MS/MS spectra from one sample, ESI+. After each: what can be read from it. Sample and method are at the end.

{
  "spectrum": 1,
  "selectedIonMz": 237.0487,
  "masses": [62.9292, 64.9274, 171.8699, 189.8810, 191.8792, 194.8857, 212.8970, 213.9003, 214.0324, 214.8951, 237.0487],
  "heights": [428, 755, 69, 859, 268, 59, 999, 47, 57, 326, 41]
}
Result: Likely inorganic or metal-containing ion. The spectrum may be mixed. tR 10.9 min. CE 53.

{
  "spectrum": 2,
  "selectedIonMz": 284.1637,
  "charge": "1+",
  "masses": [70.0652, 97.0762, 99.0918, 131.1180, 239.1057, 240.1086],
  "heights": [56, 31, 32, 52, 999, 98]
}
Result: Precursor loses C2H7N to 239.1057. Candidate ion formulas, none certain: C10H26N3O4S+ (88% of fragment height). If right, neutral C10H25N3O4S, [M+H]+. Assuming C10H26N3O4S+: assigned ions: 239.1057 C8H19N2O4S+, 131.1180 C6H15N2O+, 70.0652 C4H8N+. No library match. tR 10.7 min. CE 53.

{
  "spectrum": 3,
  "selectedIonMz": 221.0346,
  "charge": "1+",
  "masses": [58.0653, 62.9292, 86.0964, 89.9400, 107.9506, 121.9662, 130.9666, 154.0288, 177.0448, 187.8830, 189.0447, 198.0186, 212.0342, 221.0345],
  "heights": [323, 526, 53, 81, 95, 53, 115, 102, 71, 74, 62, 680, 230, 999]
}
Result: Precursor loses CO2 to 177.0448. Low-mass fragments fit 58.0653 C3H8N+. No confident formula. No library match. tR 10.8 min. CE 53.

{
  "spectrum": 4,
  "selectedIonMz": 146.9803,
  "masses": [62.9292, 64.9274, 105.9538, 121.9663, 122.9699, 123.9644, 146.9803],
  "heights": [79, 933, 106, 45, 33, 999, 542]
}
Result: Likely inorganic or metal-containing ion. tR 10.8 min. CE 53.

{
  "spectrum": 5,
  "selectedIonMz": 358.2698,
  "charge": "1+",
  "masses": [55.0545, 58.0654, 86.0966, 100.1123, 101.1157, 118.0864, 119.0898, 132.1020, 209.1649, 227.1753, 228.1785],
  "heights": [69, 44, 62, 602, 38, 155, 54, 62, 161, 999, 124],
  "ion": ["C4H7+", "C3H8N+", "C5H12N+", "C6H14N+", "", "C5H12NO2+", "", "C6H14NO2+", "C12H21N2O+", "C12H23N2O2+", ""]
}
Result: Tentative composition C18H36N3O4+. This spectrum alone may not be enough to confirm it. tR 10.9 min. CE 53.

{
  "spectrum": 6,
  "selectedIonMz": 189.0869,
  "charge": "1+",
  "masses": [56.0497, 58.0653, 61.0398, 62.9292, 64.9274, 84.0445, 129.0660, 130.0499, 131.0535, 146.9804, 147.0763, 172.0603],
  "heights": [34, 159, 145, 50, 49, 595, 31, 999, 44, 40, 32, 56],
  "ion": ["", "C3H8N+", "", "", "", "C4H6NO+", "", "C5H8NO3+ (C2H5NO lost)", "", "", "", "C7H10NO4+ (NH3 lost)"]
}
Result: [M+H]+ of C7H12N2O4, probably Aceglutamide, CC(=O)NC(CCC(N)=O)C(=O)O. tR 10.8 min. CE 53.
Ranked candidates for C7H12N2O4 [M+H]+: Aceglutamide, CC(=O)NC(CCC(N)=O)C(=O)O, p=0.76; other, p=0.24

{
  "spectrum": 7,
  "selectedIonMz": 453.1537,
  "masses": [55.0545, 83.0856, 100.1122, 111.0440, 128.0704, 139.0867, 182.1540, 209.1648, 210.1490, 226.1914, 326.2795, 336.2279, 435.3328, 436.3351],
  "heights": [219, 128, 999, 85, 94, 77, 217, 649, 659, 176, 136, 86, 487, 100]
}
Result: Low-mass fragments fit 139.0867 C7H11N2O+, 128.0704 C6H10NO2+, 111.0440 C6H7O2+, 100.1122 C6H14N+, 83.0856 C6H11+, 55.0545 C4H7+. Candidate ion formulas, none certain: C20H26ClN4O6+ (74% of fragment height). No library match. The spectrum may be mixed. tR 10.8 min. CE 53.

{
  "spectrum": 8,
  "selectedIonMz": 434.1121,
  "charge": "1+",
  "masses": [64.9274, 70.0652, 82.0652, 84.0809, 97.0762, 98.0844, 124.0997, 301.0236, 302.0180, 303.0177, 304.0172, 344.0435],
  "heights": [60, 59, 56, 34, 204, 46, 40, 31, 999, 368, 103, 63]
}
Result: Low-mass fragments fit 97.0762 C5H9N2+, 82.0652 C5H8N+, 70.0652 C4H8N+. No confident formula. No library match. tR 10.7 min. CE 53.

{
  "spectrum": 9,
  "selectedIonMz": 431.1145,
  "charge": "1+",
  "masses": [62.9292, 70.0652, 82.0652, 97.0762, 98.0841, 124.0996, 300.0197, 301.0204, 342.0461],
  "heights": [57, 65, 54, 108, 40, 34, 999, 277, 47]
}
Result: Low-mass fragments fit 97.0762 C5H9N2+, 82.0652 C5H8N+, 70.0652 C4H8N+. No confident formula. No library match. tR 10.8 min. CE 53.

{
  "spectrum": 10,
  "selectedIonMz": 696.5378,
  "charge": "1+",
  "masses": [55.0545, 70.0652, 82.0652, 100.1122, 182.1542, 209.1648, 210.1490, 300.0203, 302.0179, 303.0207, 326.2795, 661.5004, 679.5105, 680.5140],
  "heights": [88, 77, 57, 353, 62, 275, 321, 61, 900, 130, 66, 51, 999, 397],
  "ion": ["C4H7+", "C4H8N+", "C5H8N+", "C6H14N+", "C11H20NO+", "C12H21N2O+", "C12H20NO2+", "", "", "", "", "C36H65N6O5+ (H2O + NH3 lost)", "C36H67N6O6+ (NH3 lost)", ""]
}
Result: Tentatively O=C1CCCCC(=O)NCCCCCCNC(=O)CCCCC(=O)NCCCCCCNC(=O)CCCCC(=O)NCCCCCCN1 or a related isomer (C36H66N6O6, [M+NH4]+). tR 10.9 min. CE 53.
Ranked candidates for C36H66N6O6 [M+NH4]+: O=C1CCCCC(=O)NCCCCCCNC(=O)CCCCC(=O)NCCCCCCNC(=O)CCCCC(=O)NCCCCCCN1, p=0.34; other, p=0.66

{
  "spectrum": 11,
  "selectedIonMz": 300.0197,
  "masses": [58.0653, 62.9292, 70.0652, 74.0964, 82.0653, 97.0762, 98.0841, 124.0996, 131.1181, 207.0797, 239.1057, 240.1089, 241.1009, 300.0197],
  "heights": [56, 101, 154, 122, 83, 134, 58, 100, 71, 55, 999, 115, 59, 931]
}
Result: Low-mass fragments fit 97.0762 C5H9N2+, 82.0653 C5H8N+, 74.0964 C4H12N+, 70.0652 C4H8N+, 58.0653 C3H8N+. Often a marker: 70.0652 (proline immonium); isomers are possible. No confident formula. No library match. tR 10.9 min. CE 53.

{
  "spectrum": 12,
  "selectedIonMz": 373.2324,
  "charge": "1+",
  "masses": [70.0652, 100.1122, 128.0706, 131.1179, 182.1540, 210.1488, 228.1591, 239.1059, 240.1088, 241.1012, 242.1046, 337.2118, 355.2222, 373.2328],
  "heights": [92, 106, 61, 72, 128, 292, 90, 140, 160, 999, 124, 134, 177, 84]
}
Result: Composition C18H33N2O6+; not identified further. This scan alone may not settle the call. Much of the strong signal is not assigned to this ion. tR 10.9 min. CE 53.

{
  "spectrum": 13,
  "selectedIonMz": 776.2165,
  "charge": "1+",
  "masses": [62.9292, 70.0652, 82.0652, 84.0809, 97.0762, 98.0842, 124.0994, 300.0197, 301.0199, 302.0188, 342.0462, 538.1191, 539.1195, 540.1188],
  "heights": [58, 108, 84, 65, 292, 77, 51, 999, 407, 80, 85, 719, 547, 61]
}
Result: Low-mass fragments fit 97.0762 C5H9N2+, 84.0809 C5H10N+, 82.0652 C5H8N+, 70.0652 C4H8N+. No confident formula. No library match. tR 10.8 min. CE 53.

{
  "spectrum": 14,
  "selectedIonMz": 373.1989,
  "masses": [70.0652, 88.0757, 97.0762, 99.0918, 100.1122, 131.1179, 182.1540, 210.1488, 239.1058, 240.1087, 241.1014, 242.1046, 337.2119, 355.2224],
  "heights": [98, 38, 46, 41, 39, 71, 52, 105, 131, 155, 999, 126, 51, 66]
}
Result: Low-mass fragments fit 131.1179 C6H15N2O+, 70.0652 C4H8N+. No confident formula. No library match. The spectrum may be mixed. tR 10.7 min. CE 53.

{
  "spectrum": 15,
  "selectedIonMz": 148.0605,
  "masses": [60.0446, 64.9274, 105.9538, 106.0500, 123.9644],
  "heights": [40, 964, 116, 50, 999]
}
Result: Composition C5H10NO4+; not identified further. Much of the strong signal is not assigned to this ion. tR 10.9 min. CE 53.

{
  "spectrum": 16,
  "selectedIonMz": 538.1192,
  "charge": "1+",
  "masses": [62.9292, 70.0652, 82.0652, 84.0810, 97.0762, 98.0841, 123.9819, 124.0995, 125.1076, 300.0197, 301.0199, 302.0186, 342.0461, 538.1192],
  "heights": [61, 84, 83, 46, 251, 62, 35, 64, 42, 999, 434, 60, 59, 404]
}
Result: Low-mass fragments fit 97.0762 C5H9N2+, 82.0652 C5H8N+, 70.0652 C4H8N+. No confident formula. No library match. tR 10.8 min. CE 53.

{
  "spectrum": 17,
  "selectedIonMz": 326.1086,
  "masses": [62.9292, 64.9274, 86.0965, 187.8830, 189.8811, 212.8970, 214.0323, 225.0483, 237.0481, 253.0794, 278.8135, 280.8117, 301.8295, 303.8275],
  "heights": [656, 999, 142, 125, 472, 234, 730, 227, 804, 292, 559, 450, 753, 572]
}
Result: Low-mass fragments fit 86.0965 C5H12N+. No confident formula. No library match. tR 10.7 min. CE 53.

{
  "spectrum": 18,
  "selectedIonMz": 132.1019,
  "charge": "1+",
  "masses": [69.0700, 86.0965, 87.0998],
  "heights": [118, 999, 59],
  "ion": ["C5H9+ (CH5NO2 lost)", "C5H12N+ (CH2O2 lost)", ""]
}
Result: Likely Isoleucine, CCC(C)C(N)C(=O)O or a close isomer (C6H13NO2, [M+H]+). Likely class: Carboxylic acids and derivatives. tR 10.8 min. CE 53.
Ranked candidates for C6H13NO2 [M+H]+: Isoleucine, CCC(C)C(N)C(=O)O, p=0.83; other, p=0.17

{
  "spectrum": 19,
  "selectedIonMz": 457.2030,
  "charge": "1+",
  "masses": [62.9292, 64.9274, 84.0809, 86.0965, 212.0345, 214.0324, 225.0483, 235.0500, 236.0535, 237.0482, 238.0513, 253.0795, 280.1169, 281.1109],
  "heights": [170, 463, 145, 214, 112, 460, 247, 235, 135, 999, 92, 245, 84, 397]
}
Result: Low-mass fragments fit 86.0965 C5H12N+, 84.0809 C5H10N+. Often a marker: 86.0965 (leucine or isoleucine immonium); isomers are possible. No confident formula. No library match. tR 10.7 min. CE 53.

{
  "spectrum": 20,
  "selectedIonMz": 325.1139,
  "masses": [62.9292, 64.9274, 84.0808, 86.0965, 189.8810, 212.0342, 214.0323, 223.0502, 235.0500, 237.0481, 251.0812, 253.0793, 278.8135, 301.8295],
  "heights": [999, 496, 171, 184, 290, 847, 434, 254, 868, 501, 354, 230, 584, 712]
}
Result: Likely metal adduct ion. The spectrum may be mixed. tR 10.8 min. CE 53.

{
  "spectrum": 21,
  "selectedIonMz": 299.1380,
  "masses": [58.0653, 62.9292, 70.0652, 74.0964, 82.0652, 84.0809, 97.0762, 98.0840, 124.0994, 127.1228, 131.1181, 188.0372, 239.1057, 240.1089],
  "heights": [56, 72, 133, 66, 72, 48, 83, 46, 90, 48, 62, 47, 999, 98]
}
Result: Low-mass fragments fit 131.1181 C6H15N2O+, 97.0762 C5H9N2+, 82.0652 C5H8N+, 74.0964 C4H12N+, 70.0652 C4H8N+, 58.0653 C3H8N+. No confident formula. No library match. tR 10.8 min. CE 53.

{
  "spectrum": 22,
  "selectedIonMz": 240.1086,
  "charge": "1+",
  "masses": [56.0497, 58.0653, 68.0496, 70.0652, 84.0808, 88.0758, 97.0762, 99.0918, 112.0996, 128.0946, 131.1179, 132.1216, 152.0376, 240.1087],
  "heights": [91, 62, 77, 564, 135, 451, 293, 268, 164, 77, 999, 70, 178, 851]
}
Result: [M+H]+ of C8H18N2O4S, probably 4-(2-Hydroxyethyl)-1-piperazineethanesulfonic acid, O=S(=O)(O)CCN1CCN(CCO)CC1. Likely class: Diazinanes. The selected precursor is its M+1 isotope peak. tR 10.7 min. CE 53.

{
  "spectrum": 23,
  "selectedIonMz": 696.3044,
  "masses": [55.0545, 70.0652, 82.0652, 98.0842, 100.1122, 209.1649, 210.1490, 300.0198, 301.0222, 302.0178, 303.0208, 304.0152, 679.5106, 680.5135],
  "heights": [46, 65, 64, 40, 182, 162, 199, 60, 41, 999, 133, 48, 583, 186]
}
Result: Low-mass fragments fit 100.1122 C6H14N+, 82.0652 C5H8N+, 70.0652 C4H8N+. No confident formula. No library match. The spectrum may be mixed. tR 10.8 min. CE 53.

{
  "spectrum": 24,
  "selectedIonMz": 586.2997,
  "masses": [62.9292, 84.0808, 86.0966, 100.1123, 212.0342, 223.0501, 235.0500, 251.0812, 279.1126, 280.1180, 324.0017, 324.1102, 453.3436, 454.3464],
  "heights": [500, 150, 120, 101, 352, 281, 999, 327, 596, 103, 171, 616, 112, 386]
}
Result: Low-mass fragments fit 100.1123 C6H14N+, 86.0966 C5H12N+, 84.0808 C5H10N+. No confident formula. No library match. tR 10.8 min. CE 53.

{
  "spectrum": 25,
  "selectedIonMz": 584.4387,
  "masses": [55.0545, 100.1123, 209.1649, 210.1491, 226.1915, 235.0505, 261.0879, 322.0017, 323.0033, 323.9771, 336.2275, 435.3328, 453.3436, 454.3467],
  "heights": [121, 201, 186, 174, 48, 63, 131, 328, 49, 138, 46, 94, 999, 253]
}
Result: Low-mass fragments fit 100.1123 C6H14N+, 55.0545 C4H7+. No confident formula. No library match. tR 10.9 min. CE 53.

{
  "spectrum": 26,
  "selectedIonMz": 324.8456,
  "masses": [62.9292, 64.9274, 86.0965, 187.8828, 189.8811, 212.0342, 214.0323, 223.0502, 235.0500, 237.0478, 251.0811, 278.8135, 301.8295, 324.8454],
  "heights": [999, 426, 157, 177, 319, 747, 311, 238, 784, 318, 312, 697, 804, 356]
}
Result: Low-mass fragments fit 86.0965 C5H12N+. Often a marker: 86.0965 (leucine or isoleucine immonium); isomers are possible. No confident formula. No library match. The spectrum may be mixed. tR 10.7 min. CE 53.

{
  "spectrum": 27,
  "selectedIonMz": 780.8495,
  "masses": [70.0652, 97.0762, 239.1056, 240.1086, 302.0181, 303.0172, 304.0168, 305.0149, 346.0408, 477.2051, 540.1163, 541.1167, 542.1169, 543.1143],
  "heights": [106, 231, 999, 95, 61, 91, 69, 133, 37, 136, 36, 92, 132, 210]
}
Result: Low-mass fragments fit 97.0762 C5H9N2+, 70.0652 C4H8N+. No confident formula. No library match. The spectrum may be mixed. tR 10.8 min. CE 53.

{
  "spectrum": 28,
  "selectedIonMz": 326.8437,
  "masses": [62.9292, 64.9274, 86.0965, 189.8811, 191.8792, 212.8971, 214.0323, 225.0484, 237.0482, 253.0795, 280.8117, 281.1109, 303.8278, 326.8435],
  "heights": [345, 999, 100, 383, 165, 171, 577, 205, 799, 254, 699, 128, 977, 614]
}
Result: Likely inorganic or metal-containing ion. The spectrum may be mixed. tR 10.9 min. CE 53.

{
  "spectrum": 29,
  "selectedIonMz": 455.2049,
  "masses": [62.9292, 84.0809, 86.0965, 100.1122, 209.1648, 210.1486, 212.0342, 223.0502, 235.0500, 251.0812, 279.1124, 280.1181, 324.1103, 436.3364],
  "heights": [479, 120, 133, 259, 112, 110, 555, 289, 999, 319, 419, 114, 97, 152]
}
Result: Low-mass fragments fit 100.1122 C6H14N+, 86.0965 C5H12N+, 84.0809 C5H10N+. No confident formula. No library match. tR 10.7 min. CE 53.

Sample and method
Mass spectrometer: Thermo Q Exactive Orbitrap
Sample metadata: run type: pooled QC; method: MS/MS positive mode; chromatography: HILIC; SeQuant ZIC-pHILIC (150 x 4.2 mm, 5 um); material: Cultured cells
Title: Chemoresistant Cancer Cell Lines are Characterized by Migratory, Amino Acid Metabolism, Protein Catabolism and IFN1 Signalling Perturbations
